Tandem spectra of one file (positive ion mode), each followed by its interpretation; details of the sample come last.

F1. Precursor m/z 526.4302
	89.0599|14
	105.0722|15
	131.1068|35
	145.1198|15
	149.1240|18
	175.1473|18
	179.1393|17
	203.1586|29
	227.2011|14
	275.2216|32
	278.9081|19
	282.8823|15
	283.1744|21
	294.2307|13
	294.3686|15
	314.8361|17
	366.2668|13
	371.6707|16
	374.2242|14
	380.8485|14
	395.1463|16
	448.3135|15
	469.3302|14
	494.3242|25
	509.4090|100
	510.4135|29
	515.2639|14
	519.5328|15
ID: Tentative composition C27H60NO8+. Another ion of the same compound would help confirm this. tR 6.4 min.

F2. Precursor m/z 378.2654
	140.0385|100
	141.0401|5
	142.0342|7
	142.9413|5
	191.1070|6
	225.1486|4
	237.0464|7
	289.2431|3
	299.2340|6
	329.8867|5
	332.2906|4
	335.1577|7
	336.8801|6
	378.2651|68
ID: Likely formula C19H39NO4S ([M+H]+, ion C19H40NO4S+). This scan alone may not settle the call. Confidence 0.73. tR 6.4 min.
Possible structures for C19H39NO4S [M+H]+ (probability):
- 2-[hexadecanoyl(methyl)amino]ethanesulfonic acid, CCCCCCCCCCCCCCCC(=O)N(C)CCS(=O)(=O)O, p=0.25
- 3-(hexadecanoylamino)propane-1-sulfonic acid, CCCCCCCCCCCCCCCC(=O)NCCCS(=O)(=O)O, p=0.19
- 1-(hexadecanoylamino)propane-2-sulfonic acid, CCCCCCCCCCCCCCCC(=O)NCC(C)S(=O)(=O)O, p=0.03
- something else, p=0.53
Peaks:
- 140.0385 C3H10NO3S+
- 191.1070 C12H15O2+
- 378.2651 C19H40NO4S+ precursor

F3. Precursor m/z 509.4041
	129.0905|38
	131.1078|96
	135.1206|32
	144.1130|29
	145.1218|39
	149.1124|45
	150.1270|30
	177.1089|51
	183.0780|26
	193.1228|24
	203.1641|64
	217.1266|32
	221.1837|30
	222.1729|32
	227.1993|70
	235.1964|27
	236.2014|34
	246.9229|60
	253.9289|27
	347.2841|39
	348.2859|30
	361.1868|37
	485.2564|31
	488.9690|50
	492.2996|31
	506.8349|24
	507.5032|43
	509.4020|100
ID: Tentative composition C27H57O8+. This scan alone may not settle the call. Some main peaks are unassigned, so the spectrum may be mixed. tR 6.4 min.

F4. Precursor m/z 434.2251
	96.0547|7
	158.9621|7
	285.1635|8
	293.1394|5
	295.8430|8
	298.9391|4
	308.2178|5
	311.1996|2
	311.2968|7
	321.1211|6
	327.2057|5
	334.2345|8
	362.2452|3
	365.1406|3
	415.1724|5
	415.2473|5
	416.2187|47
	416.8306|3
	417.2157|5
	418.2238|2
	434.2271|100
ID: Formula candidates: C18H38NNaO7P+ (score 0.20, explains 61%). tR 6.4 min.

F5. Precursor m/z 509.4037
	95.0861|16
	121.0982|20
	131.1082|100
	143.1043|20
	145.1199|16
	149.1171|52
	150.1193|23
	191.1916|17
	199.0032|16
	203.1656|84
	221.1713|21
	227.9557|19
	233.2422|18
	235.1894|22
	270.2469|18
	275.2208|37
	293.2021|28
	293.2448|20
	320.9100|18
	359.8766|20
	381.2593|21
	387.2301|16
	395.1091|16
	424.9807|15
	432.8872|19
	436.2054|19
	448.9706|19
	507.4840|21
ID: Tentative composition C27H57O8+. This scan alone may not settle the call. Some main peaks are unassigned, so the spectrum may be mixed. tR 6.4 min.

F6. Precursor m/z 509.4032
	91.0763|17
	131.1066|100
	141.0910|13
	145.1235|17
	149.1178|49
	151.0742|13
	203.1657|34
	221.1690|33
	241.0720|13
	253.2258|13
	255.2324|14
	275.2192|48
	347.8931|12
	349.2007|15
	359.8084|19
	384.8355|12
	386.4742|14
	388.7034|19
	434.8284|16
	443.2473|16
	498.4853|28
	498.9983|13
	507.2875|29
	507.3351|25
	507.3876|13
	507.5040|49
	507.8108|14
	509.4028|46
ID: Tentative composition C27H57O8+. This scan alone may not settle the call. Some main peaks are unassigned, so the spectrum may be mixed. tR 6.4 min.

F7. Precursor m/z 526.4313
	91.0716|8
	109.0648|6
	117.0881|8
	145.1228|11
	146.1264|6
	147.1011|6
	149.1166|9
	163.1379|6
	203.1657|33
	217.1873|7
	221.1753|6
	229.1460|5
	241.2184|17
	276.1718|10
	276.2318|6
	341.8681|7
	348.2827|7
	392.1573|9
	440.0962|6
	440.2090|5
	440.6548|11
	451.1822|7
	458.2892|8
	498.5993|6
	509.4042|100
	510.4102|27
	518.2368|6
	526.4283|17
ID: Formula candidates: C34H56NO3+ (score 0.12, explains 64%). Precursor loses NH3 to 509.4042. Low-mass fragments fit 149.1166 C7H17O3+. tR 6.4 min.

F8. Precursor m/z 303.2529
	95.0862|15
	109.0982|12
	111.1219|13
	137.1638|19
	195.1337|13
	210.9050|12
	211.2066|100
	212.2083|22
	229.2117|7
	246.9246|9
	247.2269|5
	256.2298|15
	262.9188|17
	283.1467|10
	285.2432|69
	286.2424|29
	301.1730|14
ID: Tentatively the lipid MG 14:0 (C17H34O4, [M+H]+). This scan alone may not settle the call. Confidence 0.55. tR 6.5 min.
Peaks:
- 95.0862 C7H11+
- 211.2066 C14H27O+ (loss of C3H8O3)
- 247.2269 C14H31O3+ (loss of C3H4O)
- 285.2432 C17H33O3+ (loss of H2O)

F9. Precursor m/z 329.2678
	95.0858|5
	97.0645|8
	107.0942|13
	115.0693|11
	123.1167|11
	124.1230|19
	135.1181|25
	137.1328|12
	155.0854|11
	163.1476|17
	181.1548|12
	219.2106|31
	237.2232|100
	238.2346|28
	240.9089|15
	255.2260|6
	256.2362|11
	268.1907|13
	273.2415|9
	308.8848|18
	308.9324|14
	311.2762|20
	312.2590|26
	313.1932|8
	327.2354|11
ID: Likely formula C19H36O4 ([M+H]+, ion C19H37O4+). Confidence 0.81. tR 6.7 min.
Peaks:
- 95.0858 C7H11+
- 97.0645 C6H9O+
- 123.1167 C9H15+
- 135.1181 C10H15+
- 137.1328 C10H17+
- 163.1476 C12H19+
- 219.2106 C16H27+
- 237.2232 C16H29O+ (loss of C3H8O3)
- 273.2415 C16H33O3+ (loss of C3H4O)

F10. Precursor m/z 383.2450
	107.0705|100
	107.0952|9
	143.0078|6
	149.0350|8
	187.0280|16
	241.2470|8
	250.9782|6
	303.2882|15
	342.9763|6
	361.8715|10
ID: Likely formula C18H38O6S ([M+H]+, ion C18H39O6S+). Another ion of the same compound would help confirm this. Confidence 0.83. tR 6.9 min.
Peaks:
- 107.0705 C4H11O3+
- 187.0280 C4H11O6S+
- 303.2882 C18H39O3+ (loss of SO3)

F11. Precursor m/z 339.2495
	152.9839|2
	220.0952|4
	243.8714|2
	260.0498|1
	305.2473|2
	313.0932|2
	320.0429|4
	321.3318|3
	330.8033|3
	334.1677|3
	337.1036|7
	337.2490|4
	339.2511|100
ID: Tentative composition C18H36NaO4+. Another ion of the same compound would help confirm this. tR 6.9 min.

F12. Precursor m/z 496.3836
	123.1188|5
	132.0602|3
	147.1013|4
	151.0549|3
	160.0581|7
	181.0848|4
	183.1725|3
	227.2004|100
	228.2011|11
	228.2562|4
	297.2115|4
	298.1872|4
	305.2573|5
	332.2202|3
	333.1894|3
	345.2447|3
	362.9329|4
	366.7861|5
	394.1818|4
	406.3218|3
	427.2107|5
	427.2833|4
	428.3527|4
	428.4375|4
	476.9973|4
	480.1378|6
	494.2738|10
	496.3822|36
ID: Likely CCCCCCCCCCCC(=O)OCCOCCOCCOCCOCCOCCOC or a close isomer (C25H50O8, [M+NH4]+). This scan alone may not settle the call. Confidence 0.74. tR 6.9 min.
Possible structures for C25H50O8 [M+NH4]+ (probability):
- CCCCCCCCCCCC(=O)OCCOCCOCCOCCOCCOCCOC, p=0.74
- something else, p=0.26
Peaks:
- 123.1188 C9H15+
- 147.1013 C7H15O3+
- 227.2004 C14H27O2+
- 298.1872 C12H28NO7+
- 496.3822 C25H54NO8+ precursor

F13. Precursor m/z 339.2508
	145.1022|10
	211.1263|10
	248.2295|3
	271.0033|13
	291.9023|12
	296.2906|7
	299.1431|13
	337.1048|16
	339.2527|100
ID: The ion is C18H36NaO4+. Another ion of the same compound would help confirm this. tR 6.9 min.

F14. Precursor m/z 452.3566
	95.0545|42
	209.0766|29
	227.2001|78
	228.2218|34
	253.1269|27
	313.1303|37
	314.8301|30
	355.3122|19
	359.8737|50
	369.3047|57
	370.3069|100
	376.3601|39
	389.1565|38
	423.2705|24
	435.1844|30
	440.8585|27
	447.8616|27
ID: The ion is C23H50NO7+. This scan alone may not settle the call. tR 6.9 min.

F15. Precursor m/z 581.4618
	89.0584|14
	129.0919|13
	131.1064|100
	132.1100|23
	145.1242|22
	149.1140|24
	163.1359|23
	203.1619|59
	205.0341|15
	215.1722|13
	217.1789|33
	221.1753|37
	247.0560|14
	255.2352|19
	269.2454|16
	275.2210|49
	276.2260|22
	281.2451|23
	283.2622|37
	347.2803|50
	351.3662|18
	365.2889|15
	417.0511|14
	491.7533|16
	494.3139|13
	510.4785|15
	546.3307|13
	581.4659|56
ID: Likely formula C31H64O9 ([M+H]+, ion C31H65O9+). tR 6.9 min.

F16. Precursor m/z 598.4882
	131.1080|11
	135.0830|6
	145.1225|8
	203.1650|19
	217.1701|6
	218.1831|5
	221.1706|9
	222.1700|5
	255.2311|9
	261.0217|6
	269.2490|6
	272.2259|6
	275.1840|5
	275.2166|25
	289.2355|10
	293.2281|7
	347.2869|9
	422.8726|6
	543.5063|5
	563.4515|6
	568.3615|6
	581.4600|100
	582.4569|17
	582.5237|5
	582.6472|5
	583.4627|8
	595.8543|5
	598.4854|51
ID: Tentative composition C31H68NO9+. This scan alone may not settle the call. Confidence 0.70. tR 7.0 min.
Possible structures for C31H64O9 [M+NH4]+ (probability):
- OCCCCOCCCCOCCCCOCCCCOCCCCOCCCCOCCCCOCCCO (in silico), p=0.10
- something else, p=0.90
Peaks:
- 131.1080 C7H15O2+
- 145.1225 C8H17O2+
- 203.1650 C11H23O3+
- 222.1700 C10H24NO4+
- 255.2311 C16H31O2+
- 269.2490 C17H33O2+
- 275.1840 C14H27O5+
- 289.2355 C16H33O4+
- 293.2281 C22H29+
- 563.4515 C31H63O8+ (loss of H2O + NH3)
- 581.4600 C31H65O9+ (loss of NH3)
- 582.4569 C30H64NO9+ (loss of CH4)
- 598.4854 C31H68NO9+ precursor

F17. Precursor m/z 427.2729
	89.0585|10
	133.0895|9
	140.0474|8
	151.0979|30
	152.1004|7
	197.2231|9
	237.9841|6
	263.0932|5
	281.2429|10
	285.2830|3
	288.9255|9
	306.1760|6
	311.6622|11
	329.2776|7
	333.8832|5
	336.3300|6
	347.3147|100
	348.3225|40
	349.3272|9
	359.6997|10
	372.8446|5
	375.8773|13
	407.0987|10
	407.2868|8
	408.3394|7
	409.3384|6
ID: Likely 2-[2-(2-tetradecoxyethoxy)ethoxy]ethyl hydrogen sulfate, CCCCCCCCCCCCCCOCCOCCOCCOS(=O)(=O)O or a close isomer (C20H42O7S, [M+H]+). Confidence 0.71. tR 7.0 min.
Possible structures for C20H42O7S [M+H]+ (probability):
- 2-[2-(2-tetradecoxyethoxy)ethoxy]ethyl hydrogen sulfate, CCCCCCCCCCCCCCOCCOCCOCCOS(=O)(=O)O, p=0.71
- something else, p=0.29
Peaks:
- 89.0585 C4H9O2+
- 151.0979 C6H15O4+
- 347.3147 C20H43O4+ (loss of SO3)

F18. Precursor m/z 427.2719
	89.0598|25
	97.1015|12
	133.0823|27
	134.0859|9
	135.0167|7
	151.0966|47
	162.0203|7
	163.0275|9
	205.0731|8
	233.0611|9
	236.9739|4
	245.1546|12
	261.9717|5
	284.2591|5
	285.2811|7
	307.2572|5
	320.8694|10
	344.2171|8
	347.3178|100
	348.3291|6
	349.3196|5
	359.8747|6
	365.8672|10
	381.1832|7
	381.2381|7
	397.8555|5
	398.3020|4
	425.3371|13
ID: Likely 2-[2-(2-tetradecoxyethoxy)ethoxy]ethyl hydrogen sulfate, CCCCCCCCCCCCCCOCCOCCOCCOS(=O)(=O)O or a close isomer (C20H42O7S, [M+H]+). Confidence 0.71. tR 7.0 min.
Possible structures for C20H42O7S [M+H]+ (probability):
- 2-[2-(2-tetradecoxyethoxy)ethoxy]ethyl hydrogen sulfate, CCCCCCCCCCCCCCOCCOCCOCCOS(=O)(=O)O, p=0.71
- something else, p=0.29
Peaks:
- 89.0598 C4H9O2+
- 97.1015 C7H13+
- 151.0966 C6H15O4+
- 205.0731 C8H13O6+
- 285.2811 C18H37O2+
- 347.3178 C20H43O4+ (loss of SO3)

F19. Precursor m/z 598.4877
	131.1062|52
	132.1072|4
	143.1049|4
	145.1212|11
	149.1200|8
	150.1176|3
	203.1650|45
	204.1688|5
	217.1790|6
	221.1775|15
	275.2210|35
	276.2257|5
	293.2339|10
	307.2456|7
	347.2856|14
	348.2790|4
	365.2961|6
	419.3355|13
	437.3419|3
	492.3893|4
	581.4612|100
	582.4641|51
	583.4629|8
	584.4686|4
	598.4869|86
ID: Tentative composition C31H68NO9+. Confidence 0.71. tR 7.0 min.
Peaks:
- 131.1062 C7H15O2+
- 143.1049 C8H15O2+
- 145.1212 C8H17O2+
- 203.1650 C11H23O3+
- 217.1790 C12H25O3+
- 275.2210 C15H31O4+
- 293.2339 C15H33O5+
- 581.4612 C31H65O9+ (loss of NH3)
- 582.4641 C30H64NO9+ (loss of CH4)
- 598.4869 C31H68NO9+ precursor

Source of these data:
Species: Homo sapiens
Acquired on: maXis
Preparation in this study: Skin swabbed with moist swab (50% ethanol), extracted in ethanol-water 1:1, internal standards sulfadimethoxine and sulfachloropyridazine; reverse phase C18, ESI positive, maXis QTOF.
Method: C18 reverse phase, ESI positive, maXis
Extract: ethanol-water 1:1
Clinical group: healthy
Material: facial skin swab
Data set: Shiseido skin samples
